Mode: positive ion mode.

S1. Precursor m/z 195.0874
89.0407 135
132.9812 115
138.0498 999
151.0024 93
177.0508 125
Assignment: Best ion formula, uncertain: C8H11N4O2+. Some main peaks are unassigned, so the spectrum may be mixed. It comes off at 1942 s. Collision energy 35.

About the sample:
MS platform: LTQ-FT (Thermo Fisher Scientific)
Run details: blank or medium control
Data set: LC-MS analysis of parsley
